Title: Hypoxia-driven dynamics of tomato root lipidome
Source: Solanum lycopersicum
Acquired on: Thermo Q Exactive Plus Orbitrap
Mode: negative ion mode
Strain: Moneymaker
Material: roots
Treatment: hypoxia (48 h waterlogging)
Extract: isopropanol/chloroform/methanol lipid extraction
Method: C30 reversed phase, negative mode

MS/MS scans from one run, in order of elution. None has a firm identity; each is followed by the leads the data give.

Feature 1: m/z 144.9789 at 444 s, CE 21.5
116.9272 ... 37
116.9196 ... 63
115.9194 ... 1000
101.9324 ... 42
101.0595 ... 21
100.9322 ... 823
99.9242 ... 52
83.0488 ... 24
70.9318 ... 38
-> Reads as inorganic or metal-containing ion. Confidence 0.80. The spectrum may be mixed.

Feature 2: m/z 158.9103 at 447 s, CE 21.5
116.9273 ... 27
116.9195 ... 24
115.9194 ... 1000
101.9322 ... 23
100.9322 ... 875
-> Reads as inorganic or metal-containing ion. Confidence 0.80. The spectrum may be mixed.

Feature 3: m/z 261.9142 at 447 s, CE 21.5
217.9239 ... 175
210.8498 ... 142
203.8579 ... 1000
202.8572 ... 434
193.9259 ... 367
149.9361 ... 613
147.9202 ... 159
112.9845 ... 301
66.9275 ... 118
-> Reads as inorganic or metal-containing ion. A better scan would help confirm this. Confidence 0.78.

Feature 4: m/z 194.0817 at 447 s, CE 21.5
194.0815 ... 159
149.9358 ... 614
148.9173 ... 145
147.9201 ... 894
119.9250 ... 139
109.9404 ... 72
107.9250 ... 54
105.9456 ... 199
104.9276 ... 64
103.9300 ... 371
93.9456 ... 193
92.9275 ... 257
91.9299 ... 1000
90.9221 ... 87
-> Reads as inorganic or metal-containing ion. Confidence 0.80. The spectrum may be mixed.

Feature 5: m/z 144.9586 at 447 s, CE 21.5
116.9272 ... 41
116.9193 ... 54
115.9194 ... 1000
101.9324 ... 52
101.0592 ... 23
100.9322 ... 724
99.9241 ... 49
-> Reads as inorganic or metal-containing ion. Confidence 0.80. The spectrum may be mixed.

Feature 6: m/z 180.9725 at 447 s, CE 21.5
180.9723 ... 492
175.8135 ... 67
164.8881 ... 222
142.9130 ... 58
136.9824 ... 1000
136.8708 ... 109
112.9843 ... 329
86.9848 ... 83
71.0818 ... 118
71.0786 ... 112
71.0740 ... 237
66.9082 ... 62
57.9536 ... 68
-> Reads as inorganic or metal-containing ion. Confidence 0.80.

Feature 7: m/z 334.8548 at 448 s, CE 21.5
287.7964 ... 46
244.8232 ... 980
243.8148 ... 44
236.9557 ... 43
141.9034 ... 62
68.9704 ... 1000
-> Reads as inorganic or metal-containing ion. Confidence 0.65.

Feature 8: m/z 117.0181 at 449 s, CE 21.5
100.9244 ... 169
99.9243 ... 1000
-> Reads as inorganic or metal-containing ion. A better scan would help confirm this. Confidence 0.78. The spectrum may be mixed.

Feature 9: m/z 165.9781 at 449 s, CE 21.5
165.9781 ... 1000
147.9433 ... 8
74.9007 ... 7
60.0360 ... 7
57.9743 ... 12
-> Reads as inorganic or metal-containing ion. Confidence 0.65.

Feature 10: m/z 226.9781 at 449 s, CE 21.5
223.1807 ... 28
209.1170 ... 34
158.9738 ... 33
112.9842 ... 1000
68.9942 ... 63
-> Reads as inorganic or metal-containing ion. A better scan would help confirm this. Confidence 0.78.

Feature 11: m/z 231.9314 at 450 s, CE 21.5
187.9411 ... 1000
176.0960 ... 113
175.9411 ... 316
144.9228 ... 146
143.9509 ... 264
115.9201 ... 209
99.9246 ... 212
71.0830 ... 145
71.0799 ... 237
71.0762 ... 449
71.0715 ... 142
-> Reads as inorganic or metal-containing ion. Confidence 0.80.

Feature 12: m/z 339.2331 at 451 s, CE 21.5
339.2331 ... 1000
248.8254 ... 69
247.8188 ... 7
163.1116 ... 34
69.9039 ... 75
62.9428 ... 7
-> Ion formula C23H31O2-; adduct and structure open. A better scan would help confirm this.

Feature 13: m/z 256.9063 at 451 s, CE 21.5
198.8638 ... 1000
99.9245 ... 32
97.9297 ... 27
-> Reads as inorganic or metal-containing ion. A better scan would help confirm this. Confidence 0.78.

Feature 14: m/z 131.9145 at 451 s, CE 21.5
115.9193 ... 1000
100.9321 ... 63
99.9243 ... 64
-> Reads as inorganic or metal-containing ion. A better scan would help confirm this. Confidence 0.78.

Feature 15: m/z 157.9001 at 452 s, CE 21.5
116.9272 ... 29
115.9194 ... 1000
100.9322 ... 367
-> Reads as inorganic or metal-containing ion. Confidence 0.80.

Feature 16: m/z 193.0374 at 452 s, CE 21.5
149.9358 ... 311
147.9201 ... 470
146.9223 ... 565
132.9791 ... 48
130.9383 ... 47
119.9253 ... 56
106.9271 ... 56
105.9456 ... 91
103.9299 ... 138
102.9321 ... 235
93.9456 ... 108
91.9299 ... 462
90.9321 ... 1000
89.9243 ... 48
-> Reads as inorganic or metal-containing ion. Confidence 0.80. The spectrum may be mixed.

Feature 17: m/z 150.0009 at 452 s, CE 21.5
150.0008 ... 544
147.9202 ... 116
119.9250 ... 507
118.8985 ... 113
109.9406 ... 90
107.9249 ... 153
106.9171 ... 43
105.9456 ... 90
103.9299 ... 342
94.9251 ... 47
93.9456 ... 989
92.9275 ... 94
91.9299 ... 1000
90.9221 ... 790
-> Reads as inorganic or metal-containing ion. Confidence 0.80. The spectrum may be mixed.

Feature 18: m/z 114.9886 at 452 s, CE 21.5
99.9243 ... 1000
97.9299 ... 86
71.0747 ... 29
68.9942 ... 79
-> Reads as inorganic or metal-containing ion. A better scan would help confirm this. Confidence 0.78. The spectrum may be mixed.

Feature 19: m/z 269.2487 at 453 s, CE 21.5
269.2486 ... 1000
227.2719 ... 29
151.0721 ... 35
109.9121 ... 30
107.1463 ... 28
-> Ion formula C17H33O2-; adduct and structure open. A better scan would help confirm this.

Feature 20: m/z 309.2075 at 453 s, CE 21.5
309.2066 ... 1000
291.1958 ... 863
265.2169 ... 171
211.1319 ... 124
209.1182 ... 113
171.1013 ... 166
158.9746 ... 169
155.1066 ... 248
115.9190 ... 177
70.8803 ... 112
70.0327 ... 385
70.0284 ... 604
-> Ion formula C18H29O4-; adduct and structure open. A better scan would help confirm this.

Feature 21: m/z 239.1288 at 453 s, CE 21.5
239.1286 ... 357 C13H19O4- precursor
223.0280 ... 427
195.1383 ... 1000 C12H19O2-
154.0622 ... 122
52.9997 ... 96
-> C13H19O4-; most likely C13H20O4 as [M-H]-. No structure assigned. A better scan would help confirm this. Confidence 0.84.

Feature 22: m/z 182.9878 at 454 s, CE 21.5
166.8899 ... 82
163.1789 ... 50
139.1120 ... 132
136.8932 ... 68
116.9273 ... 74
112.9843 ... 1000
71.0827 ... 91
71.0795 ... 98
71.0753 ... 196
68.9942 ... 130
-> Reads as inorganic or metal-containing ion. A better scan would help confirm this. Confidence 0.78.

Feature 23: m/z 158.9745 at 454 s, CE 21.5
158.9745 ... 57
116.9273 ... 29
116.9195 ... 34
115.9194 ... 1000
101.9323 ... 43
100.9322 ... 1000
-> Reads as inorganic or metal-containing ion. Confidence 0.80.

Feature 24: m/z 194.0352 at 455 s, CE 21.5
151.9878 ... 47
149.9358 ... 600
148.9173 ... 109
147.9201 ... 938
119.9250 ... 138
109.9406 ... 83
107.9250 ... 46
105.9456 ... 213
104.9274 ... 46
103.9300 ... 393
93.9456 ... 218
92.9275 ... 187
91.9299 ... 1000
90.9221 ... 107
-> Reads as inorganic or metal-containing ion. Confidence 0.80. The spectrum may be mixed.

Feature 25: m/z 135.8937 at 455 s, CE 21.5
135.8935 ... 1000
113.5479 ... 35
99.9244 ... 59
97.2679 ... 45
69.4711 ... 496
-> Reads as inorganic or metal-containing ion. A better scan would help confirm this. Confidence 0.78.

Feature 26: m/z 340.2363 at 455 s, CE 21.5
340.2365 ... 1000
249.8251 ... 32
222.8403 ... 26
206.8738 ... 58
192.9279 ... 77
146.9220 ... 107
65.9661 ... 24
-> Tentative composition C23H31O2-. What was isolated is the M+1 isotope of that ion. The spectrum may be mixed.

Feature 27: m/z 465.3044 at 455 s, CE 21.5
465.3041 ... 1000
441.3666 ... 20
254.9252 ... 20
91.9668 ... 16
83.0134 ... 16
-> Tentative composition C27H45O4S-. A better scan would help confirm this.

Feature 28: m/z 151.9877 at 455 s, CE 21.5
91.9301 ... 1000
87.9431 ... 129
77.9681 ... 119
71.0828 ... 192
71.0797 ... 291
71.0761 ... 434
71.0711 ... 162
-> Reads as inorganic or metal-containing ion. A better scan would help confirm this. Confidence 0.78.

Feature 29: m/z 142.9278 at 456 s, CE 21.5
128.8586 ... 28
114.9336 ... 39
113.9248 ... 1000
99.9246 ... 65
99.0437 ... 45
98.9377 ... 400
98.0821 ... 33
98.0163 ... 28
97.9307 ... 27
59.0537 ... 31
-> Reads as inorganic or metal-containing ion. Confidence 0.80.
